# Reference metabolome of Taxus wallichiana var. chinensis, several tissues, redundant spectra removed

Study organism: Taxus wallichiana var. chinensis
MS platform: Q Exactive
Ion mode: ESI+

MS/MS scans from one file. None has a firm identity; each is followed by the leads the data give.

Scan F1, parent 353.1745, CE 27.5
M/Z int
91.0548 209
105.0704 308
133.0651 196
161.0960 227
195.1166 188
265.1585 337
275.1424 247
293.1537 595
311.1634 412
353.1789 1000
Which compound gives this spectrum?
Precursor loses C2H2O to 311.1634, C2H4O2 to 293.1537. Low-mass fragments fit 105.0704 C8H9+, 91.0548 C7H7+. No confident formula. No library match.

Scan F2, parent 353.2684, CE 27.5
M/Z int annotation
67.0551 684 C5H7+
81.0706 1000 C6H9+
93.0703 537 C7H9+
95.0860 675 C7H11+
107.0858 394 C8H11+
109.1016 521 C8H13+
121.1012 353 C9H13+
123.1174 292 C9H15+
261.2207 821 C18H29O+
353.2694 781 precursor
What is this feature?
Tentatively the lipid MG 18:3 (C21H36O4, [M+H]+).

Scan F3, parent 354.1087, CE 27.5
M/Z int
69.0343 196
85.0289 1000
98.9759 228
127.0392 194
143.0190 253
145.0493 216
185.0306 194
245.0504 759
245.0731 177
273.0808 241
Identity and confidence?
Formula candidates: C16H18F2N3O2S+ (60% of fragment height). If right, neutral C16H17F2N3O2S, [M+H]+. Assuming C16H18F2N3O2S+: assigned ions: 245.0731 C13H10FN2O2+, 127.0392 C4H9F2S+, 85.0289 C4H5O2+, 69.0343 C4H5O+. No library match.
